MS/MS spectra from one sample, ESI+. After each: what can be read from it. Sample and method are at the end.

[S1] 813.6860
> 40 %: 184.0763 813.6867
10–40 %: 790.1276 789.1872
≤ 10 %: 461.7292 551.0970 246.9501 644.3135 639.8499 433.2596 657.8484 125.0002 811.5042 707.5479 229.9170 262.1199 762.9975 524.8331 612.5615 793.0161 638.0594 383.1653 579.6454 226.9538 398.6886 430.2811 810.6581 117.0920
Likely the lipid SM 42:2;O2 (C47H93N2O6P, [M+H]+). It comes off at 267 s.
Annotated peaks: 117.0920 C6H13O2+; 125.0002 C2H6O4P+; 184.0763 C12H10NO+; 579.6454 C40H83O+; 813.6867 precursor

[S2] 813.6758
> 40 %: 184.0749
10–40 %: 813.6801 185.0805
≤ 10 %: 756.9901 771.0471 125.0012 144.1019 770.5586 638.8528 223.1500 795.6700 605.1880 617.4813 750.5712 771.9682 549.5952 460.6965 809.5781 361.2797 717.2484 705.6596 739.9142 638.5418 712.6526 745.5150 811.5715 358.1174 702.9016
Likely the lipid SM 42:2;O2 (C47H93N2O6P, [M+H]+). This scan alone may not settle the call. It comes off at 269 s.
Annotated peaks: 125.0012 C2H6O4P+; 144.1019 C7H14NO2+; 223.1500 C17H19+; 795.6700 C47H92N2O5P+ loss of H2O; 813.6801 precursor

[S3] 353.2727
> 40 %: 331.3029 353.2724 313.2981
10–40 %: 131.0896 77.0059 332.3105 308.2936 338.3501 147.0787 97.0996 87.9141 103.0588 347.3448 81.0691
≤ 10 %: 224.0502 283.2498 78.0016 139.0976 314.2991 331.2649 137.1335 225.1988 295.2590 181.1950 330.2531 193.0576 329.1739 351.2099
Low-mass fragments fit 137.1335 C10H17+, 97.0996 C7H13+. Formula: undetermined. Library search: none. It comes off at 311 s.

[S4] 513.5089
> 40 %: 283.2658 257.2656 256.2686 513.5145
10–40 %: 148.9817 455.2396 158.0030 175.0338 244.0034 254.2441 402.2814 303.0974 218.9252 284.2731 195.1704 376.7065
Best ion formula, uncertain: C32H66NO3+. What was isolated is the M+1 isotope of that ion. It comes off at 423 s.

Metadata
Organism: Homo sapiens
Mass spectrometer: maXis
Preparation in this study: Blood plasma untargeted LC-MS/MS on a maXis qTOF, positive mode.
Method: LC-MS/MS positive mode maXis
Time: 480 min after dosing
Material: blood plasma
Treatment: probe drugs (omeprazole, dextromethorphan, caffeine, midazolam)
Clinical group: after antibiotics
Project: INN - Drug Metabolism Blood
